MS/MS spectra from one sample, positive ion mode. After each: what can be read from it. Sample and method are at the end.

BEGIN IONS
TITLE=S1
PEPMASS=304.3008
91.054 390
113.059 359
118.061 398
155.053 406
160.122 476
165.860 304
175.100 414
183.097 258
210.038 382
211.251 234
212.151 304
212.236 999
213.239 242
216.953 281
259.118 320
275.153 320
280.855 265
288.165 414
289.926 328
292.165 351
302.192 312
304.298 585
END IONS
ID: Tentatively Benzododecinium, CCCCCCCCCCCC[N+](C)(C)Cc1ccccc1 or a related isomer (C21H38N, [M]+). Much of the strong signal is not assigned to this ion. Eluted at 9.0 min.

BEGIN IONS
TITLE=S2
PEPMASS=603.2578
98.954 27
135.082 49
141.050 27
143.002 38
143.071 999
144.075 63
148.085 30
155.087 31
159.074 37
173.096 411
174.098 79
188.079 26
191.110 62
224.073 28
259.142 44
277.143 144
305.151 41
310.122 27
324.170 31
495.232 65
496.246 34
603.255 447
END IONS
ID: [M+Na]+ of C33H40O9; best candidate, uncertain: C=C(C)C(=O)OCC(O)COc1ccc(C(C)(C)c2ccc(OCC(COC(=O)C(=C)C)OC(=O)C(=C)C)cc2)cc1. Confidence 0.68. Eluted at 6.6 min.
Possible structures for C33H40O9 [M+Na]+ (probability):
C=C(C)C(=O)OCC(O)COc1ccc(C(C)(C)c2ccc(OCC(COC(=O)C(=C)C)OC(=O)C(=C)C)cc2)cc1 68%
other 32%
Peak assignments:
603.255: C33H40NaO9+ precursor
173.096: C12H13O+
143.071: C7H11O3+
135.082: C9H11O+

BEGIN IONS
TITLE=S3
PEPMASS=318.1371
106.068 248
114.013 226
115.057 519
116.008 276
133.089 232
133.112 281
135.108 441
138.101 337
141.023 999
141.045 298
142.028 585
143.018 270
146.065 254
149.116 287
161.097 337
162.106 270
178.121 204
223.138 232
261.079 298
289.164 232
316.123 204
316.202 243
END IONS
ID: Tentative composition C17H21ClN3O+. Much of the strong signal is not assigned to this ion. Eluted at 7.3 min.

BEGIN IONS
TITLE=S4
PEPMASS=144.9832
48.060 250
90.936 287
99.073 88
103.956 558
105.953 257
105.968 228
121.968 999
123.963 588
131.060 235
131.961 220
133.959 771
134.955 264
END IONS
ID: Reads as inorganic or metal-containing ion. Confidence 0.80. Eluted at 9.0 min.

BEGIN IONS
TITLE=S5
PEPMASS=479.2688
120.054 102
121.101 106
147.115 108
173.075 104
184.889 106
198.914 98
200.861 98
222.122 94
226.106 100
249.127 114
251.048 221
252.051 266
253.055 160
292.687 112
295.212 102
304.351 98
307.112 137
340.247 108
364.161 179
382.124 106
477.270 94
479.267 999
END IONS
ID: Tentative composition C28H41NaO3P+. Another ion of the same compound would help confirm this. Eluted at 7.6 min.

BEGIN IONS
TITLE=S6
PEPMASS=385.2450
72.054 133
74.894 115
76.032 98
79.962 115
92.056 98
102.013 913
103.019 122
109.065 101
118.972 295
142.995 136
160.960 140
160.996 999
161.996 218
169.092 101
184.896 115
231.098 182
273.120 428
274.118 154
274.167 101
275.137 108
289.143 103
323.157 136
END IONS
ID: C19H37N4S2+; most likely C19H36N4S2 as [M+H]+. No structure assigned. This scan alone may not settle the call. Confidence 0.76. Eluted at 8.2 min.
Possible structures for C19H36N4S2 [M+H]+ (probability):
4,6-bis(octylsulfanyl)-1,3,5-triazin-2-amine, CCCCCCCCSc1nc(N)nc(SCCCCCCCC)n1 17%
6-(dioctylamino)-1H-1,3,5-triazine-2,4-dithione, CCCCCCCCN(CCCCCCCC)c1nc(=S)[nH]c(=S)[nH]1 6%
CCCCC(CC)CSc1nc(N)nc(SCC(CC)CCCC)n1 (in silico) 5%
other 72%
Peak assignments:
275.137: C11H23N4S2+
274.167: C14H28NS2+
273.120: C11H21N4S2+
231.098: C10H19N2S2+
118.972: C2H3N2S2+

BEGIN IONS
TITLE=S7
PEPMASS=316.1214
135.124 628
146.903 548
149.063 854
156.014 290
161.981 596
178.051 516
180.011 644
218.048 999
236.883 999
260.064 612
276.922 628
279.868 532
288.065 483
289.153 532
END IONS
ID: Tentative composition C17H19ClN3O+. This scan alone may not settle the call. Much of the strong signal is not assigned to this ion. Eluted at 9.9 min.

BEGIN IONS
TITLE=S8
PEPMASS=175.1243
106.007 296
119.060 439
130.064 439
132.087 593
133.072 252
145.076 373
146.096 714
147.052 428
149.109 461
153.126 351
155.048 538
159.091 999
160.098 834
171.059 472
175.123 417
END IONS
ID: C11H15N2+; most likely C11H14N2 as [M+H]+. No structure assigned. Confidence 0.81. Eluted at 8.8 min.
Possible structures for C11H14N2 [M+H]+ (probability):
2-tert-butyl-1H-benzimidazole, CC(C)(C)c1nc2ccccc2[nH]1 17%
other 83%
Peak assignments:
175.123: C11H15N2+ precursor
159.091: C10H11N2+ (CH4 lost)
149.109: C9H13N2+ (C2H2 lost)
146.096: C10H12N+ (CH3N lost)
145.076: C9H9N2+ (C2H6 lost)
130.064: C9H8N+ (C2H7N lost)
119.060: C7H7N2+ (C4H8 lost)

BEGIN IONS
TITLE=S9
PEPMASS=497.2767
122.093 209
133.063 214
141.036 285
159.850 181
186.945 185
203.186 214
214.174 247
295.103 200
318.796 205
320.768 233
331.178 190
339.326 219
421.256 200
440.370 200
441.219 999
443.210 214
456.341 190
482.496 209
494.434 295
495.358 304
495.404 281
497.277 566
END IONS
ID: Tentative composition C28H43NaO4P+. Another ion of the same compound would help confirm this. Much of the strong signal is not assigned to this ion. Eluted at 7.5 min.

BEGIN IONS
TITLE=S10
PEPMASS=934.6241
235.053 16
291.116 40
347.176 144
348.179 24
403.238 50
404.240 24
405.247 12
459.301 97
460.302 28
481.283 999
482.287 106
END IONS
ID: [2M+NH4]+ of C28H43O3P; best candidate, uncertain: bis(2,4-ditert-butylphenyl) hydrogen phosphite, CC(C)(C)c1ccc(OP(O)Oc2ccc(C(C)(C)C)cc2C(C)(C)C)c(C(C)(C)C)c1. Likely class: Benzene and substituted derivatives. Another ion of the same compound would help confirm this. Confidence 0.51. Eluted at 8.1 min.

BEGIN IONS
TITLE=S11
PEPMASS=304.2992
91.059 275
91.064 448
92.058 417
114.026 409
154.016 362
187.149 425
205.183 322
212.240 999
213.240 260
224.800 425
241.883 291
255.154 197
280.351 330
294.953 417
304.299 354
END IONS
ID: Tentative composition C21H38N+. This scan alone may not settle the call. Much of the strong signal is not assigned to this ion. Eluted at 7.1 min.

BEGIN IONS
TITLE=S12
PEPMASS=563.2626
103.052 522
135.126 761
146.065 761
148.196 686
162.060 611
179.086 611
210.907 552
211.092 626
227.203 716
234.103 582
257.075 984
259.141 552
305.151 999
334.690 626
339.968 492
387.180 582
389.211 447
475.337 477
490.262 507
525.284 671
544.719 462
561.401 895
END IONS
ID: Tentative composition C33H39O8+. Another ion of the same compound would help confirm this. Much of the strong signal is not assigned to this ion. Eluted at 6.6 min.

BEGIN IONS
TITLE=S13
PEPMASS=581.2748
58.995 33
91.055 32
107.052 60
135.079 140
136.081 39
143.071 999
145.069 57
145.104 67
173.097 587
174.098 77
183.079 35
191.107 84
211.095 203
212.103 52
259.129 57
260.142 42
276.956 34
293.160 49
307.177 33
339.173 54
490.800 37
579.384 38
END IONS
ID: C33H41O9+; most likely C33H40O9 as [M+H]+. No structure assigned. Likely class: Benzene and substituted derivatives. Confidence 0.75. Eluted at 6.6 min.
Possible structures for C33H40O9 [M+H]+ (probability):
C=C(C)C(=O)OCC(O)COc1ccc(C(C)(C)c2ccc(OCC(COC(=O)C(=C)C)OC(=O)C(=C)C)cc2)cc1 48%
C=C(C)OC(=O)CC(O)COc1ccc(C(C)(C)c2ccc(OCC(COC(=O)C(=C)C)OC(=O)C(=C)C)cc2)cc1 15%
other 37%
Peak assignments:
339.173: C25H23O+
293.160: C13H25O7+
211.095: C11H15O4+
191.107: C12H15O2+
173.097: C12H13O+
143.071: C7H11O3+
135.079: C9H11O+

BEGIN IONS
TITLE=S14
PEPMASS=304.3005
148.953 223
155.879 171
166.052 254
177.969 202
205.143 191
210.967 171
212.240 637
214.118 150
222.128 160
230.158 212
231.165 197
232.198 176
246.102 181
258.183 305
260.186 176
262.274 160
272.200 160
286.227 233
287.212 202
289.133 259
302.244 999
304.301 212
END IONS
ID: Tentative composition C21H38N+. This scan alone may not settle the call. Much of the strong signal is not assigned to this ion. Eluted at 7.5 min.

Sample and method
Mass spectrometer: maXis
Dose: 10 µM
Extract: methanol
Run type: standard
Study: NIH Pharmacologically Active Library
